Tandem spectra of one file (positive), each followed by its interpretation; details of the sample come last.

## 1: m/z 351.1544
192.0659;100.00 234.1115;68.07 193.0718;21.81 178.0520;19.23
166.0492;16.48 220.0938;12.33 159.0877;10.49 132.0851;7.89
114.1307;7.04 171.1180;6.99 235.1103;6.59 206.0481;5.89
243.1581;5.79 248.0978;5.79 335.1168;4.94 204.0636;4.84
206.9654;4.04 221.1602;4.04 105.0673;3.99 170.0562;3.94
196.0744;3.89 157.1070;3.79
Ion C17H23N2O6+, likely [M+H]+ of C17H22N2O6; structure open. Elutes at 3.3 min.
Possible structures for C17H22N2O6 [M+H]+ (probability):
CC(C)CC(C(=O)NC(C)C(=O)O)N1Cc2c(O)cc(O)cc2C1=O (in silico) 0.15
not listed 0.85
Peak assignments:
166.0492 C8H8NO3+ (loss of C9H15NO3)
171.1180 C13H15+ (loss of C4H8N2O6)
192.0659 C10H10NO3+ (loss of C7H13NO3)

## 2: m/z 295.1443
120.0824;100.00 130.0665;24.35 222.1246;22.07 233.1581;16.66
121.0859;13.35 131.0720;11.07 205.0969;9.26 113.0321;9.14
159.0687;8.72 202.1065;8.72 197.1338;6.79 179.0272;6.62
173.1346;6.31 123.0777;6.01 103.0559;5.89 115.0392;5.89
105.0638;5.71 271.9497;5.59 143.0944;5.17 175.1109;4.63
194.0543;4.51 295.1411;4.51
Best ion formula, uncertain: C18H19N2O2+. A better scan would help confirm this. Some main peaks are unassigned, so the spectrum may be mixed. Elutes at 3.8 min.

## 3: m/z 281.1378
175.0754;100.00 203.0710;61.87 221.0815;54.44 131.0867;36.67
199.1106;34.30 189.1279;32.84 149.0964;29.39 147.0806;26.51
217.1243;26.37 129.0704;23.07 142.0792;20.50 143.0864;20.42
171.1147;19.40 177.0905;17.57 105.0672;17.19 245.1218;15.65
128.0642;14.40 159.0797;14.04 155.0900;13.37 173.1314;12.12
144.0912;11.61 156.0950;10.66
Ion C15H21O5+, likely [M+H]+ of C15H20O5; structure open. Elutes at 3.2 min.
Possible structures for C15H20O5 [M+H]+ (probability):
Koningic acid, CC(C)C1CCC2(CO2)C2C(=O)OCC(C(=O)O)=CC12 0.15
CC(C)C1CCC2=C(C(=O)OC2)C1C=C(CO)C(=O)O 0.12
not listed 0.73
Peak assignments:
129.0704 C10H9+ (loss of C5H12O5)
131.0867 C10H11+ (loss of C5H10O5)
143.0864 C11H11+ (loss of C4H10O5)
147.0806 C10H11O+ (loss of C5H10O4)
149.0964 C10H13O+ (loss of C5H8O4)
175.0754 C11H11O2+ (loss of C4H10O3)
177.0905 C11H13O2+ (loss of C4H8O3)
189.1279 C13H17O+ (loss of C2H4O4)
203.0710 C12H11O3+ (loss of C3H10O2)
221.0815 C12H13O4+ (loss of C3H8O)

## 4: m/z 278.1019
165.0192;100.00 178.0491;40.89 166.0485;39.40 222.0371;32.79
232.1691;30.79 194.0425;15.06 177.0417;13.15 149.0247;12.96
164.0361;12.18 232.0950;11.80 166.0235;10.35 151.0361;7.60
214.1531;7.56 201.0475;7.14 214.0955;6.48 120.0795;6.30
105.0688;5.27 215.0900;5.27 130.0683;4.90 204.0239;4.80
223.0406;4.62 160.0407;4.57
Best ion formula, uncertain: C14H16NO5+. A better scan would help confirm this. Elutes at 3.7 min.

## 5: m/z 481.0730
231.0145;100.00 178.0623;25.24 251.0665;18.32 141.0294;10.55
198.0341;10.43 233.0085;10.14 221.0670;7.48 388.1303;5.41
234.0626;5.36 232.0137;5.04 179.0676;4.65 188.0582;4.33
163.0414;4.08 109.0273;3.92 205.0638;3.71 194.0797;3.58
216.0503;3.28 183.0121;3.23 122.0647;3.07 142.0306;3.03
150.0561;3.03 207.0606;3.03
Ion C20H21N2O8S2+, likely [M+H]+ of C20H20N2O8S2; structure open. Elutes at 4.1 min.
Possible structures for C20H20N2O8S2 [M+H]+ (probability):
Gliovirin, COc1ccc(C2SSC34CC56OC5C=CC(O)C6ON3C(=O)C2NC4=O)c(O)c1OC 0.18
COc1ccc(C2SC3NC(=O)C4(CC56OC5C=CC(O)C6ON4C3=O)S2)c(O)c1OC 0.06
not listed 0.76
Peak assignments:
141.0294 C5H5N2O3+
178.0623 C10H10O3+•
232.0137 C4H10NO8S+

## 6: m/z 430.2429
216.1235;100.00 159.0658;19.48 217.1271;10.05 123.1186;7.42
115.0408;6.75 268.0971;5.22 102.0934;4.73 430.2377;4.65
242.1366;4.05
Best ion formula, uncertain: C21H36NO8+. A better scan would help confirm this. Elutes at 3.3 min.
Peak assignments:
159.0658 C7H11O4+
216.1235 C10H18NO4+

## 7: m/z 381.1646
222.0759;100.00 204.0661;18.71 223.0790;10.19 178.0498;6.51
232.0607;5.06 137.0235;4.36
Ion C18H25N2O7+, likely [M+H]+ of C18H24N2O7; structure open. Elutes at 3.2 min.
Peak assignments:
137.0235 C7H5O3+
178.0498 C9H8NO3+
204.0661 C11H10NO3+ (loss of C7H15NO4)
222.0759 C11H12NO4+ (loss of C7H13NO3)
232.0607 C12H10NO4+ (loss of C6H15NO3)

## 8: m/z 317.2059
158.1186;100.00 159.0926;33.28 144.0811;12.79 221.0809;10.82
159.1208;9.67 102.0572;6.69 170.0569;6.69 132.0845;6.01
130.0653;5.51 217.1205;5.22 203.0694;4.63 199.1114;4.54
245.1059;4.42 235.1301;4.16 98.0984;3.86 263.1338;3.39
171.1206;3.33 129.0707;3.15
Ion C15H29N2O5+, likely [M+H]+ of C15H28N2O5; structure open. Elutes at 3.1 min.
Peak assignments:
130.0653 C9H8N+ (loss of C6H21NO5)
144.0811 C10H10N+ (loss of C5H19NO5)
158.1186 C8H16NO2+ (loss of C7H13NO3)
159.0926 C10H11N2+ (loss of C5H18O5)
199.1114 C14H15O+ (loss of CH14N2O4)
235.1301 C9H19N2O5+ (loss of C6H10)

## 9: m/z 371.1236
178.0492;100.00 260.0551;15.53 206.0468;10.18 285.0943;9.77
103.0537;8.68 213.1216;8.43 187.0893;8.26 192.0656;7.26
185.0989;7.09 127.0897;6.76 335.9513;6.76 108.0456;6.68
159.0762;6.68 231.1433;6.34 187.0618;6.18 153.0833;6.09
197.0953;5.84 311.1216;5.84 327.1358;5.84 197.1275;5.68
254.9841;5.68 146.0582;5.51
Best ion formula, uncertain: C19H19N2O6+. A better scan would help confirm this. Elutes at 3.2 min.
Peak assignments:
103.0537 C8H7+
159.0762 C6H11N2O3+
178.0492 C9H8NO3+ (loss of C10H11NO3)
192.0656 C10H10NO3+ (loss of C9H9NO3)
260.0551 C13H10NO5+ (loss of C6H9NO)
327.1358 C18H19N2O4+ (loss of CO2)

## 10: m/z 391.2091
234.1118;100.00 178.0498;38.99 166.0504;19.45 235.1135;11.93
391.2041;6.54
Best ion formula, uncertain: C20H32NaO6+. A better scan would help confirm this. Elutes at 3.8 min.

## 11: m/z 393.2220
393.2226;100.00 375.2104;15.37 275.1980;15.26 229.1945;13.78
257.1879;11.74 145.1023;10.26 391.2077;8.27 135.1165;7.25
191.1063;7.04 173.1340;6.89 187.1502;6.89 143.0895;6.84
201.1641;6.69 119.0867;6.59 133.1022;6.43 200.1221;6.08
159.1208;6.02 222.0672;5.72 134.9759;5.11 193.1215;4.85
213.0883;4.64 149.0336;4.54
Low-mass fragments fit 145.1023 C11H13+, 135.1165 C10H15+, 133.1022 C10H13+. Elutes at 4.1 min.

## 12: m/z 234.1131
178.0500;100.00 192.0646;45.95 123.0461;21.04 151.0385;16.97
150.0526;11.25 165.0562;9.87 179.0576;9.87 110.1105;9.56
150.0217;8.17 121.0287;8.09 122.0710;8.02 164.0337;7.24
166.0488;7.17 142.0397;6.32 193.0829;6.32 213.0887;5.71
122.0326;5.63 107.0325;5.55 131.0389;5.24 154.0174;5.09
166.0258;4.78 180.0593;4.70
Composition C13H16NO3+; not identified further. A better scan would help confirm this. Elutes at 3.6 min.
Peak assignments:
121.0287 C7H5O2+ (loss of C6H11NO)
151.0385 C8H7O3+ (loss of C5H9N)
164.0337 C8H6NO3+ (loss of C5H10)
178.0500 C9H8NO3+ (loss of C4H8)

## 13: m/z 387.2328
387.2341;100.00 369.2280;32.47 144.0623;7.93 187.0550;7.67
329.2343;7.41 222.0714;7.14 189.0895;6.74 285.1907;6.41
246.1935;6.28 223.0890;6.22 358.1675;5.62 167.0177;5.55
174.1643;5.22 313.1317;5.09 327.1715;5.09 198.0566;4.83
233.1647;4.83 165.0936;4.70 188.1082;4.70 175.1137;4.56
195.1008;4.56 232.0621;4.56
Best ion formula, uncertain: C18H36NaO7+. A better scan would help confirm this. Elutes at 3.8 min.

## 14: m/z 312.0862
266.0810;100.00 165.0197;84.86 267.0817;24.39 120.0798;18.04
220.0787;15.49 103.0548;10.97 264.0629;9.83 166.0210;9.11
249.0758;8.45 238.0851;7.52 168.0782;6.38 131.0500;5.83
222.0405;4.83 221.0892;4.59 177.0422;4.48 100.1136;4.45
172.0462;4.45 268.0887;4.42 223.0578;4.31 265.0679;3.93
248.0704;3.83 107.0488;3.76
Best ion formula, uncertain: C17H14NO5+. A better scan would help confirm this. Elutes at 3.7 min.

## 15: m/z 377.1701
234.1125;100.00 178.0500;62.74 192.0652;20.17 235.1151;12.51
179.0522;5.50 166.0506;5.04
Ion C19H25N2O6+, likely [M+H]+ of C19H24N2O6; structure open. Class: Carboxylic acids and derivatives. Elutes at 3.5 min.
Possible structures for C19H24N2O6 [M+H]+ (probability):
CC(C)CC(C(=O)N1CCCC1C(=O)O)N1Cc2c(O)cc(O)cc2C1=O (in silico) 0.18
not listed 0.82
Peak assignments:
166.0506 C8H8NO3+
178.0500 C9H8NO3+ (loss of C10H17NO3)
192.0652 C10H10NO3+ (loss of C9H15NO3)
234.1125 C13H16NO3+ (loss of C6H9NO3)

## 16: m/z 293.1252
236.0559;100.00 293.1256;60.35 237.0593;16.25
Likely Quinolactacin A, CCC(C)C1N=C(O)c2c1n(C)c1ccccc1c2=O (C16H18N2O2, [M+Na]+). Elutes at 3.4 min.
Possible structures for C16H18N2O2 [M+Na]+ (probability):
Quinolactacin A, CCC(C)C1N=C(O)c2c1n(C)c1ccccc1c2=O 0.74
Quinolactacin E, CC(C)CC1NC(=O)c2c1n(C)c1ccccc1c2=O 0.04
not listed 0.22
Peak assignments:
236.0559 C12H9N2NaO2+•
293.1256 C16H18N2NaO2+ (precursor)

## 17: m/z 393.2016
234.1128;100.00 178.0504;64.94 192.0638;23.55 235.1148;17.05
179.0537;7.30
Best ion formula, uncertain: C20H29N2O6+. Elutes at 4.0 min.
Peak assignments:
178.0504 C9H8NO3+
234.1128 C13H16NO3+ (loss of C7H13NO3)

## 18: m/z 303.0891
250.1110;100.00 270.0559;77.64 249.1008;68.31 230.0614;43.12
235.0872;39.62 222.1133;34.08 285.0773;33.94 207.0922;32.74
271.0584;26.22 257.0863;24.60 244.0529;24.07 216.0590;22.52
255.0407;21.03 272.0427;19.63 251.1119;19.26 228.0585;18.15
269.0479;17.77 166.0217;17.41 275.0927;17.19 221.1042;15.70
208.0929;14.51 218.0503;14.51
Losses from the precursor: C2H5NO2 to 228.0585. Elutes at 3.3 min.

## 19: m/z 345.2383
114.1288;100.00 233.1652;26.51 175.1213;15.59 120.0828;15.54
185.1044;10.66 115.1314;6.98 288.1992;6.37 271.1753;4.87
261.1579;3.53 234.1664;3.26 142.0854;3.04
Candidate ion formulas, none certain: C17H33N2O5+ 0.24. Low-mass fragments fit 114.1288 C7H16N+. Elutes at 3.4 min.

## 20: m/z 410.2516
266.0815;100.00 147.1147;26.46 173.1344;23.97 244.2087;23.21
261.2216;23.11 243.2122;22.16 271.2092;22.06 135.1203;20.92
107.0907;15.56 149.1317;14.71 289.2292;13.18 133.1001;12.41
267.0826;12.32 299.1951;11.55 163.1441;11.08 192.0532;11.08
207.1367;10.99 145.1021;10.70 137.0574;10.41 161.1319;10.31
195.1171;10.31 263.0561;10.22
Best ion formula, uncertain: C22H36NO6+. A better scan would help confirm this. Some main peaks are unassigned, so the spectrum may be mixed. Elutes at 3.7 min.

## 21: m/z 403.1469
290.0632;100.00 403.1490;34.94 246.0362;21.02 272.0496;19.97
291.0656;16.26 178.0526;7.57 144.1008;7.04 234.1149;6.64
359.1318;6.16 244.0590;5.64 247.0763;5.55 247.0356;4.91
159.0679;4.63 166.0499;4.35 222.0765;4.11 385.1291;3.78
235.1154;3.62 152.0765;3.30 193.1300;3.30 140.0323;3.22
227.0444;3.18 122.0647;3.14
Best ion formula, uncertain: C21H24FN2O3S+. A better scan would help confirm this. Elutes at 3.2 min.
Possible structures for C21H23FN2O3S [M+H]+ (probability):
O=C(C1Cc2ccccc2CN1S(=O)(=O)c1ccc(F)cc1)N1CCCCC1 0.32
not listed 0.68
Peak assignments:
166.0499 C8H8NO3+
244.0590 C14H11FNS+ (loss of C7H13NO3)
246.0362 C13H10O3S+•
272.0496 C15H12O3S+•
290.0632 C18H12NOS+ (loss of C3H12FNO2)
403.1490 C21H24FN2O3S+ (precursor)

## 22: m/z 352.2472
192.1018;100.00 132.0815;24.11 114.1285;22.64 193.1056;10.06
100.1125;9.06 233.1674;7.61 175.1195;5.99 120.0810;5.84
Best ion formula, uncertain: C20H34NO4+. A better scan would help confirm this. Elutes at 3.5 min.
Peak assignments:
192.1018 C11H14NO2+ (loss of C9H20O2)

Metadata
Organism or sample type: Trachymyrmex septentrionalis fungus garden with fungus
Acquired on: maXis
Strain: JKS1884
Extract: dichloromethane-methanol 2:1
Material: fungus garden
Method: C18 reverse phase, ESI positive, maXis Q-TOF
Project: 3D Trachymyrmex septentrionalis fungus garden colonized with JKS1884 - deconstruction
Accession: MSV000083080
